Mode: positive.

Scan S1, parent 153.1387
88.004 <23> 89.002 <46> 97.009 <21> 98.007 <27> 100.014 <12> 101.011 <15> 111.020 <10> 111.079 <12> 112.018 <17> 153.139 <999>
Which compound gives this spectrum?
Ion formula C9H17N2+; adduct and structure open. Another ion of the same compound would help confirm this. Eluted at 359 s.

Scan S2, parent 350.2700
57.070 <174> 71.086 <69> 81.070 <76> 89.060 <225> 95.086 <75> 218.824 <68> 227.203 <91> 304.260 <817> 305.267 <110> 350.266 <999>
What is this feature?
Ion formula probably C21H36NO3+. This scan alone may not settle the call. Eluted at 361 s.

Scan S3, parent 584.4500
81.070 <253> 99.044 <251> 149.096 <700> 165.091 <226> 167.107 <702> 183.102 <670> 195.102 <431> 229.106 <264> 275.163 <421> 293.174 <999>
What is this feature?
Ion formula probably C33H62NO7+. Eluted at 354 s.
Peak assignments: 81.070 C6H9+; 99.044 C5H7O2+; 149.096 C10H13O+; 165.091 C10H13O2+; 167.107 C10H15O2+; 183.102 C10H15O3+; 195.102 C11H15O3+; 229.106 C11H17O5+; 275.163 C17H23O3+; 293.174 C17H25O4+

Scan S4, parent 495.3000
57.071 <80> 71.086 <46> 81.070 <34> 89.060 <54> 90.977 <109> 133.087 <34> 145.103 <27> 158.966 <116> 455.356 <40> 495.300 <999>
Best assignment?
Ion formula C29H45NaO3P+; adduct and structure open. Another ion of the same compound would help confirm this. Eluted at 354 s.

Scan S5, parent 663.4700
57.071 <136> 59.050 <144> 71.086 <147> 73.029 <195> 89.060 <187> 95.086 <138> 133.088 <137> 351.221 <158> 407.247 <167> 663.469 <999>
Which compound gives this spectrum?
By mass alone: 95.086 C7H11+, 89.060 C4H9O2+, 73.029 C3H5O2+, 71.086 C5H11+, 59.050 C3H7O+, 57.071 C4H9+. Commonly read as 89.060 (polyethylene glycol unit), though other structures fit. No confident formula. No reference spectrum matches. Eluted at 353 s.

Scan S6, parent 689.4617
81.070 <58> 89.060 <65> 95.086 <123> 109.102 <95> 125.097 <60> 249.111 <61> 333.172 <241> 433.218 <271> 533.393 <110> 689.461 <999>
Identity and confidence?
By mass alone: 109.102 C8H13+, 95.086 C7H11+, 89.060 C4H9O2+, 81.070 C6H9+. Commonly read as 89.060 (polyethylene glycol unit), though other structures fit. No confident formula. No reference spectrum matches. Eluted at 352 s.

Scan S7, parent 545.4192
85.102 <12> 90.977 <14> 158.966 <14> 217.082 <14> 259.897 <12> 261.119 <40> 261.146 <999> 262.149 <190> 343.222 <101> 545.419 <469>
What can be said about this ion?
C32H58NaO5+; most likely C32H58O5 as [M+Na]+. No structure assigned. Eluted at 369 s.
Possible structures for C32H58O5 [M+Na]+ (probability): CCCCCCCCCCCCCCCCCC(=O)OC1CCC(C)C23OC(C)C(CC(O)C12C)C3O (in silico): 4%; CCCCCCCCCCCCCCCCCC(=O)OC1CCC(O)C2CC(=O)OC(C)CCCCC12 (in silico): 3%; CCCCCCCCCCCCCCCCCOC1OC2OC3(C)CCC4C(C)CCC(C1C)C24OO3 (in silico): 3%; not listed: 90%
Peak assignments: 261.146 C14H22NaO3+; 545.419 C32H58NaO5+ (precursor)

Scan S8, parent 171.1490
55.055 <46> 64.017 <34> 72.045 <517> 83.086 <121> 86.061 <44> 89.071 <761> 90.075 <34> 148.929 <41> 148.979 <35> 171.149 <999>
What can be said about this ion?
C9H19N2O+; most likely C9H18N2O as [M+H]+. No structure assigned. Eluted at 356 s.
Possible structures for C9H18N2O [M+H]+ (probability): 3-Cyclohexyl-1,1-dimethylurea, CN(C)C(=O)NC1CCCCC1: 28%; not listed: 72%
Peak assignments: 55.055 C4H7+; 72.045 C3H6NO+ loss of C6H13N; 83.086 C6H11+ loss of C3H8N2O; 86.061 C4H8NO+ loss of C5H11N; 89.071 C3H9N2O+ loss of C6H10; 171.149 C9H19N2O+ (precursor)

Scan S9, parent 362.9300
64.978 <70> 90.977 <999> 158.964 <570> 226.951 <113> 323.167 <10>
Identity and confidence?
Probably not a sample metabolite as such: salt cluster ion, C2H9O10SNa6+. Eluted at 361 s.

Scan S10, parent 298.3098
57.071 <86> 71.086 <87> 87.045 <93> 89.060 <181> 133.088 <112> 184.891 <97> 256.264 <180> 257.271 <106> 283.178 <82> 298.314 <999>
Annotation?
Neutral losses: C3H6 to 256.264. By mass alone: 89.060 C4H9O2+, 87.045 C4H7O2+, 71.086 C5H11+, 57.071 C4H9+. Commonly read as 89.060 (polyethylene glycol unit), though other structures fit. No confident formula. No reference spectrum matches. Eluted at 350 s.

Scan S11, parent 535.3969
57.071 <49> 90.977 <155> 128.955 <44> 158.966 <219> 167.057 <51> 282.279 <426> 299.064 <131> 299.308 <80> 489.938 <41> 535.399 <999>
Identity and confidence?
Ion formula probably C30H56NaO6+. Another ion of the same compound would help confirm this. Eluted at 369 s.

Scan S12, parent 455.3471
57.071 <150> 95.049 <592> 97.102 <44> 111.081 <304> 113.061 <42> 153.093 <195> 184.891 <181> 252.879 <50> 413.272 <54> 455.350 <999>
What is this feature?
By mass alone: 113.061 C6H9O2+, 97.102 C7H13+, 57.071 C4H9+. No confident formula. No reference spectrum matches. Eluted at 354 s.

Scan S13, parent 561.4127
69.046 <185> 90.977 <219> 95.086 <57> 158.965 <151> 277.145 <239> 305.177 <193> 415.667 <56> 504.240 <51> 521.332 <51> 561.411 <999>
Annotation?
Ion formula probably C32H58NaO6+. Another ion of the same compound would help confirm this. Eluted at 364 s.

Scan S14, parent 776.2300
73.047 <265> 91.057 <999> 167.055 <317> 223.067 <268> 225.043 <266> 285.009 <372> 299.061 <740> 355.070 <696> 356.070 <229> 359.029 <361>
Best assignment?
Reads as siloxane background ion. Eluted at 369 s.

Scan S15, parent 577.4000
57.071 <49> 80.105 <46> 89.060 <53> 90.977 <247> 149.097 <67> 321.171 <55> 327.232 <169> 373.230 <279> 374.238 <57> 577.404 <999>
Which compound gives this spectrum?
By mass alone: 149.097 C10H13O+, 89.060 C4H9O2+, 57.071 C4H9+. Commonly read as 89.060 (polyethylene glycol unit), though other structures fit. No confident formula. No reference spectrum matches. Eluted at 360 s.

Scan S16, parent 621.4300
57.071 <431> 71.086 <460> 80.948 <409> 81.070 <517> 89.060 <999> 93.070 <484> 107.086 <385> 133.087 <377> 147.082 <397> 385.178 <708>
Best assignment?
By mass alone: 107.086 C8H11+, 93.070 C7H9+, 89.060 C4H9O2+, 81.070 C6H9+, 71.086 C5H11+, 57.071 C4H9+. Commonly read as 89.060 (polyethylene glycol unit), though other structures fit. No confident formula. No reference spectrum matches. Eluted at 353 s.

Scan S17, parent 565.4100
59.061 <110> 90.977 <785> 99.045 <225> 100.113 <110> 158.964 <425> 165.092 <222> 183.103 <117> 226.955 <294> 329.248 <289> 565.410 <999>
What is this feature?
Ion formula probably C33H57O7+. Eluted at 353 s.

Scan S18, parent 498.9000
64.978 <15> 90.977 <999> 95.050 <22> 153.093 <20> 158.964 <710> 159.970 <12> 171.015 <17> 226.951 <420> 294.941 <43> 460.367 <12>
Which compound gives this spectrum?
Probably not a sample metabolite as such: salt cluster ion, C7H3O10F6Na6+. Eluted at 368 s.

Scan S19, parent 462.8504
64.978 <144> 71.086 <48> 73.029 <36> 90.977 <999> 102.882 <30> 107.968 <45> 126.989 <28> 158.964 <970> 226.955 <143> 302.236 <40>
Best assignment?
Probably not a sample metabolite as such: salt cluster ion, C4H8O10Cl2Na6K+. Eluted at 366 s.

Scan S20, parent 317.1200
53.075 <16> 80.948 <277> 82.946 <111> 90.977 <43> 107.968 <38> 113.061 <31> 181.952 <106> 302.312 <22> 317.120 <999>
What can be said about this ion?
Ion formula probably C12H22NaO8+. Another ion of the same compound would help confirm this. Eluted at 367 s.

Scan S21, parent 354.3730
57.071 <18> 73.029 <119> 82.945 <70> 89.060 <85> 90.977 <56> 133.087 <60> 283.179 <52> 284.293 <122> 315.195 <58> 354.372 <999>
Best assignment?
Ion formula probably C23H48NO+. This scan alone may not settle the call. Eluted at 366 s.

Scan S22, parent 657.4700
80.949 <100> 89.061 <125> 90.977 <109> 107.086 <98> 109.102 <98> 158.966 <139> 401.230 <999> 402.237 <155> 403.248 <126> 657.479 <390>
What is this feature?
C38H66NaO7+; most likely C38H66O7 as [M+Na]+. No structure assigned. This scan alone may not settle the call. Eluted at 363 s.
Peak assignments: 107.086 C8H11+; 109.102 C8H13+; 401.230 C22H34NaO5+; 402.237 C22H35NaO5+•

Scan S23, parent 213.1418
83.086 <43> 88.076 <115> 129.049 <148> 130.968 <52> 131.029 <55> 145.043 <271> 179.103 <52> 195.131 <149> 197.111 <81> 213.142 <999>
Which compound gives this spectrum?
Neutral losses: H2O to 195.131. By mass alone: 83.086 C6H11+. No confident formula. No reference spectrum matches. Eluted at 360 s.

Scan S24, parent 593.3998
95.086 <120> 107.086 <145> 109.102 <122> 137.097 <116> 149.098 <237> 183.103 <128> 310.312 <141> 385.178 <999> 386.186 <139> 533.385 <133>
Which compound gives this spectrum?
By mass alone: 109.102 C8H13+, 107.086 C8H11+, 95.086 C7H11+. No confident formula. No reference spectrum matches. Eluted at 351 s.

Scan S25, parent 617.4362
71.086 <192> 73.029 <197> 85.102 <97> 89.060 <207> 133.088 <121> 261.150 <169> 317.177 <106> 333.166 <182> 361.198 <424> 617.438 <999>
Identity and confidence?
By mass alone: 89.060 C4H9O2+, 85.102 C6H13+, 73.029 C3H5O2+, 71.086 C5H11+. Commonly read as 89.060 (polyethylene glycol unit), though other structures fit. No confident formula. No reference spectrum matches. Eluted at 352 s.

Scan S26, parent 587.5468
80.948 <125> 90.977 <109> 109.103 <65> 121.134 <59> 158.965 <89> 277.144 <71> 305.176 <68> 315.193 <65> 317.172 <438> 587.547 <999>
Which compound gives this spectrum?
Ion formula C36H72N2NaO2+; adduct and structure open. Another ion of the same compound would help confirm this. Eluted at 367 s.

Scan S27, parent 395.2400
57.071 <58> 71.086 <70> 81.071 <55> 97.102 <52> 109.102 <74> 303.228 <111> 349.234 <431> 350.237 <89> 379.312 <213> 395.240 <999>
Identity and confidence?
Ion formula probably C20H36NaO6+. Eluted at 351 s.
Peak assignments: 57.071 C4H9+; 71.086 C5H11+; 81.071 C6H9+; 97.102 C7H13+; 303.228 C18H32NaO2+ loss of C2H4O4; 349.234 C19H34NaO4+ loss of CH2O2; 395.240 C20H36NaO6+ (precursor)

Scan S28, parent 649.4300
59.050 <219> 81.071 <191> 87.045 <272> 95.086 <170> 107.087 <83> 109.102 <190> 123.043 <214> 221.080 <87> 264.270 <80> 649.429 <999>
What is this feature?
By mass alone: 109.102 C8H13+, 107.087 C8H11+, 95.086 C7H11+, 87.045 C4H7O2+, 81.071 C6H9+, 59.050 C3H7O+. No confident formula. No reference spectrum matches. Eluted at 350 s.

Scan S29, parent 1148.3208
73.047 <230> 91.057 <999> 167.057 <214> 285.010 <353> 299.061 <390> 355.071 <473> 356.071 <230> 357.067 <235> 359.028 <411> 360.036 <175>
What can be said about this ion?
Reads as siloxane background ion. Eluted at 365 s.

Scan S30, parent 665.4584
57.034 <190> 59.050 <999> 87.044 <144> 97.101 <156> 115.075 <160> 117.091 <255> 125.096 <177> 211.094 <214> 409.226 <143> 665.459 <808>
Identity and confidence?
Ion formula probably C36H66NaO9+. Eluted at 350 s.
Peak assignments: 57.034 C3H5O+; 59.050 C3H7O+; 87.044 C4H7O2+; 97.101 C7H13+; 115.075 C6H11O2+; 117.091 C6H13O2+; 211.094 C9H16NaO4+; 665.459 C36H66NaO9+ (precursor)

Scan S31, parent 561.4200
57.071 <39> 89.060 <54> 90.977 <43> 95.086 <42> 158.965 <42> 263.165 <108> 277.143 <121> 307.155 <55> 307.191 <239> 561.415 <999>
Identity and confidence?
By mass alone: 95.086 C7H11+, 89.060 C4H9O2+, 57.071 C4H9+. Commonly read as 89.060 (polyethylene glycol unit), though other structures fit. No confident formula. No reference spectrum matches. Eluted at 353 s.

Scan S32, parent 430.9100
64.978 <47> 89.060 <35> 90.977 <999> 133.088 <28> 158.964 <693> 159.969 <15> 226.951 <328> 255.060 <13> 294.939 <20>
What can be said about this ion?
Reads as inorganic or metal-containing ion. Eluted at 365 s.

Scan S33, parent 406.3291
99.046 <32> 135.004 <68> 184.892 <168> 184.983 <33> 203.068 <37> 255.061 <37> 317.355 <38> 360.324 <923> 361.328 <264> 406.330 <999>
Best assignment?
Ion formula probably C23H45NNaO3+. Another ion of the same compound would help confirm this. Eluted at 369 s.
Peak assignments: 360.324 C22H43NNaO+ loss of CH2O2; 406.330 C23H45NNaO3+ (precursor)

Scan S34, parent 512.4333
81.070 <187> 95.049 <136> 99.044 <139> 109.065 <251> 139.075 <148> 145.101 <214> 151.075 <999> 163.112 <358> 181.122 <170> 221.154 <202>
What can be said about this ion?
Ion formula probably C30H58NO5+. This scan alone may not settle the call. Eluted at 356 s.
Peak assignments: 81.070 C6H9+; 95.049 C6H7O+; 99.044 C5H7O2+; 109.065 C7H9O+; 139.075 C8H11O2+; 145.101 C11H13+; 151.075 C9H11O2+; 163.112 C11H15O+; 181.122 C11H17O2+; 221.154 C14H21O2+

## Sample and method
Sample origin: Homo sapiens
MS platform: Q Exactive
Preparation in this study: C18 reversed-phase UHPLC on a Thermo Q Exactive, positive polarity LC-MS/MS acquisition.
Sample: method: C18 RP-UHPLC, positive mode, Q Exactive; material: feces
Study: ONR HumanStudy
